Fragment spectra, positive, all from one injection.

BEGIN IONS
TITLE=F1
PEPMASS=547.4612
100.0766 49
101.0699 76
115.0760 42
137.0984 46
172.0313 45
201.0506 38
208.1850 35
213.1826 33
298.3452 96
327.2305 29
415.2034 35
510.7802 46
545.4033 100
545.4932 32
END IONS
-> Small ions: 115.0760 C6H11O2+, 101.0699 C4H9N2O+. Retention 10.8 min.

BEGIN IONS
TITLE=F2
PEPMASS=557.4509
167.0589 4
169.0975 4
173.0130 4
197.0174 4
221.0587 4
226.0402 4
243.9032 4
263.1188 5
264.9051 4
301.2116 100 C15H29N2O4+
301.9472 4
302.2156 29
458.1181 4
499.4670 5
END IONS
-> Ion formula probably C31H61N2O6+. (p = 0.57). Retention 8.6 min.

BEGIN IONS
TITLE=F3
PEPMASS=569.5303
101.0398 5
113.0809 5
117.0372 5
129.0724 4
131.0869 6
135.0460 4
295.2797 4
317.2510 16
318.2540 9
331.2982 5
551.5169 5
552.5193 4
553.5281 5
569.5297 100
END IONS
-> Mass differences fit H2O to 551.5169. Retention 8.5 min.

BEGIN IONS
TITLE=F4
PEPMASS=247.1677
107.0606 14 C6H7N2+
124.0870 100 C6H10N3+
125.0895 8
148.0878 29
149.0897 5
165.1141 8 C8H13N4+ (C4H6N2 lost)
189.1168 3
230.1404 2
END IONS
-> Ion formula probably C12H19N6+. (p = 0.74). Retention 14.0 min.

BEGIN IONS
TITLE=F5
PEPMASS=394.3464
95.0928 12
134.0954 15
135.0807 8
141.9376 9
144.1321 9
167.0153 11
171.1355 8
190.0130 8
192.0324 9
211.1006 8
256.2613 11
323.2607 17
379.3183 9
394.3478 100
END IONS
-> Ion formula probably C28H44N+. The call may need more than this one scan. Retention 10.6 min.

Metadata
Instrument: maXis
Study design: A mixture of 137 standards at equimolar concentration was serially diluted 1:10 from 10 uM to 100 pM to build a calibration curve. Each sample was injected three times in positive mode, with blanks and solvent washes between runs.
Preparation in this study: 137 standards mixed equimolar at 10 uM, diluted 1:10 to 100 pM, injected in triplicate with washes; Bruker maXis, positive mode.
Material: 137 standards mixture
Dose: 1nM
Run type: standard
Method: maXis, positive mode
Dataset: 137 Standards maXis No Background Positive
